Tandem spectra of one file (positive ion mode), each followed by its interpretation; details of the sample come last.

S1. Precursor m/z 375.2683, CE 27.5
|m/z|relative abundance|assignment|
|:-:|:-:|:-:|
|55.0551|21|C4H7+|
|67.0551|27|C5H7+|
|69.0706|14|C5H9+|
|79.0550|34|C6H7+|
|81.0706|51|C6H9+|
|91.0549|51|C7H7+|
|93.0704|61|C7H9+|
|95.0499|38|C6H7O+|
|95.0861|38|C7H11+|
|105.0702|100|C8H9+|
|107.0860|52|C8H11+|
|109.0652|14|C7H9O+|
|109.1017|26|C8H13+|
|117.0700|18|C9H9+|
|119.0859|70|C9H11+|
|121.1013|55|C9H13+|
|131.0859|38|C10H11+|
|133.1012|45|C10H13+|
|143.0858|28|C11H11+|
|145.1015|68|C11H13+|
|147.1171|16|C11H15+|
|157.1018|37|C12H13+|
|159.1169|27|C12H15+|
|169.1016|16|C13H13+|
|171.1168|14|C13H15+|
|173.1327|15|C13H17+|
|197.1328|16|C15H17+|
|375.2666|34|C27H35O+ precursor|
Annotation: Best ion formula, uncertain: C27H35O+.
Candidates, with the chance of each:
  3-hydroxy-10'-apo-alpha-carotenal, CC(C=CC=O)=CC=CC=C(C)C=CC=C(C)C=CC1C(C)=CC(O)CC1(C)C as [M+H-H2O]+ 13%
  CC(C=CC=O)=CC=CC=C(C)C=CC=C(C)C=CC1C(C)=CC=CC1(C)C as [M+H]+ (in silico) 9%
  not listed 78%

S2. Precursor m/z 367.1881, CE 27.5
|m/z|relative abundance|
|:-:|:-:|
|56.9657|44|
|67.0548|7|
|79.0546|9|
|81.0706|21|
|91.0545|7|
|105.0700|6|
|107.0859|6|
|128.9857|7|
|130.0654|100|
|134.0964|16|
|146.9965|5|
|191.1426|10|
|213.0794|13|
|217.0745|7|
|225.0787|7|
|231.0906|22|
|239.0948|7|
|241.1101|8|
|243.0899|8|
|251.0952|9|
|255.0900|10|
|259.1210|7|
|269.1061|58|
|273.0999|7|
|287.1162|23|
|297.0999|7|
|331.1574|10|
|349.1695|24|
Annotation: Reads as metal adduct ion.

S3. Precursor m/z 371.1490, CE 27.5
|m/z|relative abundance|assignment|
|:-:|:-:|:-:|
|79.0549|24|C6H7+|
|81.0707|22|C6H9+|
|93.0703|23|C7H9+|
|97.0290|19|C5H5O2+|
|105.0704|22|C8H9+|
|107.0498|20|C7H7O+|
|107.0860|24|C8H11+|
|121.0652|17|C8H9O+|
|131.0856|19|C10H11+|
|137.0597|100|C8H9O2+|
|156.0570|19|C11H8O+•|
|159.0806|21|C11H11O+|
|163.1122|19|C11H15O+|
|167.0703|37|C9H11O3+|
|187.0759|23|C12H11O2+|
|191.1429|41|C13H19O+|
|217.0858|72|C13H13O3+|
|239.0699|19||
|247.0969|22|C14H15O4+|
|261.0902|19||
|277.0851|25||
|285.0758|51|C16H13O5+ (C5H10O lost)|
|293.1174|23|C19H17O3+ (C2H6O3 lost)|
|300.0990|49|C17H16O5+•|
|309.1118|22||
|321.1118|32||
|326.1141|19||
|353.1387|59|C21H21O5+ (H2O lost)|
Annotation: Tentatively Medioresil, COc1cc(C2OCC3C(c4cc(OC)c(O)c(OC)c4)OCC23)ccc1O (C21H24O7, [M+H-H2O]+).
Candidates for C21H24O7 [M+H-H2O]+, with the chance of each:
  Medioresil, COc1cc(C2OCC3C(c4cc(OC)c(O)c(OC)c4)OCC23)ccc1O 51%
  not listed 49%

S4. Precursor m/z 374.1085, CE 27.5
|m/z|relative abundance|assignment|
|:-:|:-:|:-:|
|55.0550|2||
|56.0504|2||
|65.0394|1||
|70.0660|7||
|72.0816|10||
|73.0845|1||
|81.0342|3||
|84.0450|3||
|84.0563|1||
|84.0814|11||
|85.0290|4|C4H5O2+|
|86.0971|13||
|88.0399|2||
|91.0548|15|C7H7+|
|110.0716|2||
|117.0344|2||
|119.0495|30|C8H7O+|
|127.0393|4||
|129.1024|7||
|137.0601|1||
|145.0285|6|C9H5O2+|
|147.0442|100|C9H7O2+|
|165.0918|2||
|177.0549|18|C10H9O3+|
|195.0654|8|C10H11O4+|
|199.1811|1||
|218.9735|2||
|226.1192|2||
Annotation: Best ion formula, uncertain: C15H20NO10+.

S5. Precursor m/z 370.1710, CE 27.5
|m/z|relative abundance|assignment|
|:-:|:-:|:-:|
|56.9657|3||
|69.0707|11|C5H9+|
|70.0656|1||
|82.0658|1||
|86.0971|100||
|87.1003|1||
|98.9753|1||
|104.0676|1||
|110.0715|2||
|113.0349|1||
|132.1021|55||
|135.9245|1||
|183.8059|1||
|186.0988|1||
|242.0328|1||
|313.1460|4||
|322.1540|2||
Annotation: Best ion formula, uncertain: C14H28NO10+. The call may need more than this one scan.

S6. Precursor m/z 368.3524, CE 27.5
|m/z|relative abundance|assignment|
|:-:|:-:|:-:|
|55.0552|24|C4H7+|
|57.0708|5|C4H9+|
|60.0817|4||
|67.0551|10|C5H7+|
|69.0708|29|C5H9+|
|71.0496|1||
|71.0865|2||
|73.0291|2||
|79.0549|3||
|81.0706|12|C6H9+|
|83.0863|17|C6H11+|
|91.0549|12|C7H7+|
|93.0706|5|C7H9+|
|95.0862|10|C7H11+|
|97.0651|2||
|97.1018|8|C7H13+|
|99.0446|4|C5H7O2+|
|107.0864|3||
|108.0816|2||
|109.1018|5|C8H13+|
|111.1172|2||
|119.0856|1||
|121.1019|3||
|123.1170|2||
|135.1168|2||
|309.2789|100|C20H37O2+ (C3H9N lost)|
|310.2831|3||
|368.3526|62|C23H46NO2+ precursor|
Annotation: A weak lead: FA 18:1 ester of choline, C23H46NO2, [M]+.

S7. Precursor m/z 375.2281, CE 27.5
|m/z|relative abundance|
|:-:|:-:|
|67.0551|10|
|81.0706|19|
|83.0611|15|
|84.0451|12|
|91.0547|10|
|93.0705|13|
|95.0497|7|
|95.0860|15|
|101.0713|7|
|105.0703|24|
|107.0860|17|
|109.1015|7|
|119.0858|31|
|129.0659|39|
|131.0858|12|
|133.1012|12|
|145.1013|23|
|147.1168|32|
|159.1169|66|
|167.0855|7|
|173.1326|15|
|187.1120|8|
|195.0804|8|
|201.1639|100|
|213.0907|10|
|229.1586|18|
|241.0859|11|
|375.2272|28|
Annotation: Tentative formulas, best first: C21H31N2O4+ 0.73. If right, neutral C21H30N2O4, [M+H]+. Assuming C21H31N2O4+: assigned ions: 229.1586 C16H21O+, 213.0907 C14H13O2+, 201.1639 C15H21+, 195.0804 C14H11O+, 187.1120 C13H15O+, 173.1326 C13H17+, 167.0855 C13H11+, 159.1169 C12H15+, 147.1168 C11H15+, 145.1013 C11H13+, 133.1012 C10H13+, 131.0858 C10H11+, 129.0659 C5H9N2O2+, 119.0858 C9H11+, 109.1015 C8H13+, 107.0860 C8H11+, 105.0703 C8H9+, 101.0713 C4H9N2O+, 95.0860 C7H11+, 95.0497 C6H7O+, 93.0705 C7H9+, 91.0547 C7H7+, 84.0451 C4H6NO+, 83.0611 C4H7N2+, 81.0706 C6H9+, 67.0551 C5H7+. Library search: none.

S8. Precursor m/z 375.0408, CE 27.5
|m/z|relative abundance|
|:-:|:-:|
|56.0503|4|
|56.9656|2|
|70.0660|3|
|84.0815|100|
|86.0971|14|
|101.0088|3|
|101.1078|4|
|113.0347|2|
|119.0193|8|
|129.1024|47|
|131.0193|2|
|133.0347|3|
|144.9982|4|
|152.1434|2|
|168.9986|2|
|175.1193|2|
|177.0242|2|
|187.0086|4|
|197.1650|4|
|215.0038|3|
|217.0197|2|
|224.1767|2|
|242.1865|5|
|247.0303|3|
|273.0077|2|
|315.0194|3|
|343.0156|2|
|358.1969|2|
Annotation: By mass alone: 129.1024 C6H13N2O+, 86.0971 C5H12N+, 84.0815 C5H10N+. Commonly read as 84.0815 (lysine or pipecolate immonium), though other structures fit. No formula scored well. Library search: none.

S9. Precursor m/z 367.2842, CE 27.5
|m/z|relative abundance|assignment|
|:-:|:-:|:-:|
|55.0551|23|C4H7+|
|67.0551|30|C5H7+|
|69.0707|31|C5H9+|
|70.0398|12||
|71.0863|30|C5H11+|
|79.0551|19|C6H7+|
|81.0707|47|C6H9+|
|83.0862|12|C6H11+|
|91.0549|18|C7H7+|
|93.0706|29|C7H9+|
|95.0497|11|C6H7O+|
|95.0862|33|C7H11+|
|99.0810|25|C6H11O+|
|105.0704|25|C8H9+|
|107.0861|21|C8H11+|
|109.0652|35|C7H9O+|
|109.1018|15|C8H13+|
|119.0857|21|C9H11+|
|121.0651|13|C8H9O+|
|121.1014|14|C9H13+|
|133.1011|15|C10H13+|
|163.1120|10|C11H15O+|
|165.1277|65|C11H17O+|
|209.1898|23|C14H25O+|
|289.2536|20|C20H33O+ (C2H6O3 lost)|
|317.2477|100|C21H33O2+ (CH6O2 lost)|
|335.2578|33||
|349.2739|81|C22H37O3+ (H2O lost)|
Annotation: Ion C22H39O4+, likely [M+H]+ of C22H38O4; structure open.

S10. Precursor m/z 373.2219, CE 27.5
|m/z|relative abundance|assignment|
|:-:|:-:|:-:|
|55.0551|7|C4H7+|
|67.0551|18|C5H7+|
|69.0707|11|C5H9+|
|70.0385|22||
|71.0499|7|C4H7O+|
|74.0790|6||
|81.0705|14|C6H9+|
|83.0497|10|C5H7O+|
|85.0291|7|C4H5O2+|
|93.0701|7|C7H9+|
|95.0864|27|C7H11+|
|107.0863|16|C8H11+|
|109.0650|10|C7H9O+|
|109.1017|97|C8H13+|
|119.0855|35|C9H11+|
|121.1015|12|C9H13+|
|123.0807|13|C8H11O+|
|123.1180|5|C9H15+|
|133.1017|21|C10H13+|
|135.1172|100|C10H15+|
|137.0964|13|C9H13O+|
|151.1127|6|C10H15O+|
|151.1487|9|C11H19+|
|175.1484|46|C13H19+|
|193.1587|68|C13H21O+|
|211.1693|45|C13H23O2+|
|277.1081|5||
Annotation: Ion C19H33O7+, likely [M+H]+ of C19H32O7; structure open. Class: Fatty Acyls.
Candidates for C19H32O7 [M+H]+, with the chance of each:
  CC1=CC(=O)CC(C)(C)C1CCC(C)OC1OC(CO)C(O)C(O)C1O 12%
  not listed 88%

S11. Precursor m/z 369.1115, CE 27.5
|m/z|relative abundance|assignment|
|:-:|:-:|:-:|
|69.0343|2||
|69.9450|7||
|70.0658|2||
|71.9910|7|C2H2NS+|
|85.0291|9|C4H5O2+|
|91.0549|4||
|97.0290|3||
|103.0547|2||
|117.0575|5||
|130.0653|100|C9H8N+ indolylmethyl (quinolinium)|
|131.0694|1||
|144.0807|5|C10H10N+|
|145.0292|1||
|149.0295|2||
|155.0595|2||
|156.0683|5||
|162.0374|9|C9H8NS+|
|163.0392|3||
|172.0761|3||
|173.0292|10||
|174.0375|20|C10H8NS+|
|189.0484|2||
|190.0560|5||
|207.0588|53|C10H11N2OS+|
|249.0695|3||
Annotation: [M+H]+ of C16H20N2O6S, probably 3-Indolylmethyldesulfoglucosinolate, OCC1OC(SC(Cc2c[nH]c3ccccc23)=NO)C(O)C(O)C1O.
Candidates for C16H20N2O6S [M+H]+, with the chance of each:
  3-Indolylmethyldesulfoglucosinolate, OCC1OC(SC(Cc2c[nH]c3ccccc23)=NO)C(O)C(O)C1O 71%
  not listed 29%

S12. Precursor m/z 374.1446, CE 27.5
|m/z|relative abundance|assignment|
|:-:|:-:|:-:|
|70.0660|14||
|70.9316|5||
|72.0817|10||
|84.0450|12||
|84.0814|15||
|85.0290|5|C4H5O2+|
|86.0970|19||
|89.0390|6|C7H5+|
|91.0550|4|C7H7+|
|95.0498|4||
|96.0813|5||
|117.0339|19|C8H5O+|
|120.0807|11||
|129.1024|10||
|145.0283|44|C9H5O2+|
|149.0595|9|C9H9O2+|
|159.0472|4||
|163.0386|5|C9H7O3+|
|177.0547|100|C10H9O3+|
|195.0653|39|C10H11O4+|
|202.0582|4||
|211.0902|5||
|239.0851|4||
|257.0956|23||
|301.0856|9||
|315.0992|5||
|339.1031|13||
|357.1120|26||
Annotation: [M+NH4]+ of C16H20O9; probably Feruloyl Hexoside, COc1cc(C=CC(=O)OC2OC(CO)C(O)C(O)C2O)ccc1O or a near isomer.
Candidates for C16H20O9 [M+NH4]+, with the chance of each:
  Feruloyl Hexoside, COc1cc(C=CC(=O)OC2OC(CO)C(O)C(O)C2O)ccc1O 22%
  COc1cc(C=CC(=O)O)ccc1OC1OC(CO)C(O)C(O)C1O 16%
  HY-N2723, COc1cc(C=CC(=O)OCC2OC(O)C(O)C(O)C2O)ccc1O 3%
  not listed 59%

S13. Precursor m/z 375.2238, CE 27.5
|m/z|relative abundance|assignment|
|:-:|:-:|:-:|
|56.0504|3||
|70.0294|1||
|72.0814|2||
|82.0659|2||
|84.0814|100|C5H10N+|
|86.0970|6|C5H12N+|
|88.0399|5|C3H6NO2+|
|101.1077|2||
|110.0605|1||
|111.0920|3||
|127.0867|1||
|129.1024|80|C6H13N2O+|
|130.0865|3||
|139.0866|4|C7H11N2O+|
|147.1127|4||
|184.1081|6|C8H14N3O2+|
|198.1235|2||
|209.0921|13||
|226.1187|25|C10H16N3O3+|
|227.1029|3||
|243.1700|2||
|244.1293|14|C10H18N3O4+|
|260.1969|6|C12H26N3O3+|
|262.1397|5|C10H20N3O5+|
|270.1804|1||
|357.2132|5|C16H29N4O5+ (H2O lost)|
|358.1965|2||
|375.2237|22|C16H31N4O6+ precursor|
Annotation: Ion C16H31N4O6+, likely [M+H]+ of C16H30N4O6; structure open. Class: Polypeptides.
Candidates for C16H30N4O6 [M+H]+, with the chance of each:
  Asp-Lys-Leu, CC(C)CC(NC(=O)C(CCCCN)NC(=O)C(N)CC(=O)O)C(=O)O 7%
  Asp-Lys-Ile, CCC(C)C(NC(=O)C(CCCCN)NC(=O)C(N)CC(=O)O)C(=O)O 4%
  not listed 89%

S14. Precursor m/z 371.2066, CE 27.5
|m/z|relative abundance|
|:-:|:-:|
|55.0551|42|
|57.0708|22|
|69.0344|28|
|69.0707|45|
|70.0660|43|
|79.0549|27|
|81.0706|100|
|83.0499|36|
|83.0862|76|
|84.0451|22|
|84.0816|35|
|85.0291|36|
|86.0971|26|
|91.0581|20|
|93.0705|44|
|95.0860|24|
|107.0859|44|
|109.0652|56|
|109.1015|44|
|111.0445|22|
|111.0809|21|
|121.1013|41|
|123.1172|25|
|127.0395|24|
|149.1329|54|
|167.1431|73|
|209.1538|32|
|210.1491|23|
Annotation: Precursor loses C6H10O5 to 209.1538. By mass alone: 167.1431 C11H19O+, 149.1329 C11H17+, 127.0395 C6H7O3+, 123.1172 C9H15+, 121.1013 C9H13+, 111.0809 C7H11O+, 111.0445 C6H7O2+, 109.1015 C8H13+, 109.0652 C7H9O+, 107.0859 C8H11+, 95.0860 C7H11+, 93.0705 C7H9+, 86.0971 C5H12N+, 85.0291 C4H5O2+, 84.0451 C4H6NO+. Commonly read as 86.0971 (leucine or isoleucine immonium), 84.0451 (glutamate or glutamine fragment), though other structures fit. No formula scored well. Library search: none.

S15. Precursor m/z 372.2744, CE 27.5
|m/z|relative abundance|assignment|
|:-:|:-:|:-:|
|55.0551|61|C4H7+|
|67.0550|85|C5H7+|
|79.0547|61|C6H7+|
|81.0704|65|C6H9+|
|84.0817|53|C5H10N+|
|86.0606|90|C4H8NO+|
|93.0704|91|C7H9+|
|95.0498|42|C6H7O+|
|95.0859|50|C7H11+|
|105.0702|100|C8H9+|
|119.0859|66|C9H11+|
|129.0698|52|C10H9+|
|250.0938|81||
|256.1929|57||
|272.1989|73||
|311.1830|45||
Annotation: Best ion formula, uncertain: C20H38NO5+.

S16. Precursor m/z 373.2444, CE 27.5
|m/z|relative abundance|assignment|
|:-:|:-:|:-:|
|56.0502|3||
|69.0706|3||
|70.0658|5|C4H8N+|
|72.0816|5|C4H10N+|
|83.0611|35|C4H7N2+|
|84.0451|41|C4H6NO+|
|86.0971|100|C5H12N+|
|96.0450|3||
|99.0558|5|C4H7N2O+|
|101.0714|7|C4H9N2O+|
|116.0710|6|C5H10NO2+|
|129.0661|11|C5H9N2O2+|
|129.1023|4||
|132.0811|4||
|132.1021|38|C6H14NO2+|
|141.0662|5|C6H9N2O2+|
|152.1073|4|C9H14NO+|
|159.0918|4||
|169.1344|3||
|187.0869|4|C11H11N2O+|
|196.1445|32|C10H18N3O+|
|197.1287|21|C10H17N2O2+|
|201.0540|4||
|214.1552|15|C10H20N3O2+|
|224.1392|11|C11H18N3O2+|
|225.1232|5|C11H17N2O3+|
|242.1503|10|C11H20N3O3+|
|355.2341|24|C17H31N4O4+ (H2O lost)|
Annotation: [M+H]+ of C17H32N4O5; a weak lead is Gln-Leu-Ile, CCC(C)C(NC(=O)C(CC(C)C)NC(=O)C(N)CCC(N)=O)C(=O)O or something close to it.
Candidates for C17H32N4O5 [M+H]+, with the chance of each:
  Gln-Ile-Leu, CCC(C)C(NC(=O)C(N)CCC(N)=O)C(=O)NC(CC(C)C)C(=O)O 8%
  Gln-Leu-Ile, CCC(C)C(NC(=O)C(CC(C)C)NC(=O)C(N)CCC(N)=O)C(=O)O 5%
  Gln-Leu-Leu, CC(C)CC(NC(=O)C(CC(C)C)NC(=O)C(N)CCC(N)=O)C(=O)O 5%
  not listed 82%

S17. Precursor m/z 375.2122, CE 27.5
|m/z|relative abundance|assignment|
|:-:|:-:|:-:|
|55.0550|5|C4H7+|
|67.0550|5|C5H7+|
|70.0659|9|C4H8N+|
|72.0814|5|C4H10N+|
|79.0548|5|C6H7+|
|81.0341|16|C5H5O+|
|83.0861|5|C6H11+|
|84.0450|76|C4H6NO+|
|84.0814|59|C5H10N+|
|85.0289|5|C4H5O2+|
|86.0973|16|C5H12N+|
|91.0546|8|C7H7+|
|101.0713|8|C4H9N2O+|
|102.0552|6|C4H8NO2+|
|120.0808|6|C8H10N+|
|129.1024|39|C6H13N2O+|
|130.0500|100|C5H8NO3+|
|147.0440|6|C9H7O2+|
|147.0765|91|C5H11N2O3+|
|159.0913|6|C10H11N2+|
|193.1227|12|C12H17O2+|
|209.0919|7||
|211.1329|18|C12H19O3+|
|218.9740|11||
|226.1189|10||
|236.9851|5||
|244.1290|6||
|250.1444|12|C14H20NO3+|
Annotation: Ion C17H31N2O7+, likely [M+H]+ of C17H30N2O7; structure open.

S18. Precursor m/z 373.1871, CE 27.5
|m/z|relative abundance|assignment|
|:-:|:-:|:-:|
|70.0659|67|C4H8N+|
|71.0611|17|C3H7N2+|
|83.0610|25|C4H7N2+|
|84.0451|36|C4H6NO+|
|84.0815|10|C5H10N+|
|86.0971|65|C5H12N+|
|91.0548|13|C7H7+|
|99.0558|100|C4H7N2O+|
|116.0710|96|C5H10NO2+|
|129.0660|15|C5H9N2O2+|
|130.0654|16|C9H8N+|
|132.0810|68|C9H10N+|
|132.1019|26|C6H14NO2+|
|137.0597|45|C8H9O2+|
|158.0842|18|C10H10N2+•|
|159.0918|54|C10H11N2+|
|169.0753|18||
|170.0602|19|C11H8NO+|
|185.1071|10|C12H13N2+|
|187.0867|84|C11H11N2O+|
|196.1444|22|C10H18N3O+|
|197.1286|14|C10H17N2O2+|
|201.0548|33|C12H9O3+|
|214.1557|9|C10H20N3O2+|
|230.1288|54|C13H16N3O+|
|258.1238|66|C14H16N3O2+|
|325.1063|11||
|355.2330|14||
Annotation: [M+H]+ of C19H24N4O4; probably CC(N)C(=O)NC(Cc1c[nH]c2ccccc12)C(=O)N1CCCC1C(=O)O or a near isomer.
Candidates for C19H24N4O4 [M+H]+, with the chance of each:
  CC(N)C(=O)NC(Cc1c[nH]c2ccccc12)C(=O)N1CCCC1C(=O)O 71%
  CC(NC(=O)C(N)Cc1c[nH]c2ccccc12)C(=O)N1CCCC1C(=O)O 4%
  not listed 25%

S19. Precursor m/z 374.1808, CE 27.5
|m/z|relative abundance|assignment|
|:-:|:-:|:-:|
|69.0342|4||
|70.0659|3||
|81.0341|3||
|84.0449|4||
|84.0814|2||
|85.0291|9|C4H5O2+|
|86.0971|10||
|87.0083|2||
|91.0548|11|C7H7+|
|97.0289|7|C5H5O2+|
|99.0446|1||
|99.0559|3||
|102.0553|2||
|109.0288|1||
|116.0709|3||
|122.0364|2||
|127.0392|5|C6H7O3+|
|132.1021|4||
|137.0598|100|C8H9O2+|
|138.0632|2||
|145.0497|5|C6H9O4+|
|187.0865|1||
|188.0900|1||
|195.1013|4||
|197.1288|2||
|202.0587|2||
|215.1387|4||
|231.0499|2||
Annotation: [M+NH4]+ of C17H24O8; a weak lead is Zingerone I(2)-glucopyranoside, COc1cc(CCC(C)=O)ccc1OC1OC(CO)C(O)C(O)C1O or something close to it.
Candidates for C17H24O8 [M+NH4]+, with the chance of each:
  Zingerone I(2)-glucopyranoside, COc1cc(CCC(C)=O)ccc1OC1OC(CO)C(O)C(O)C1O 64%
  not listed 36%

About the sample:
Source given for the study: Raphanus sativus
Acquired on: Q Exactive
Study: Reference metabolome of Raphanus sativus, several tissues, redundant spectra removed
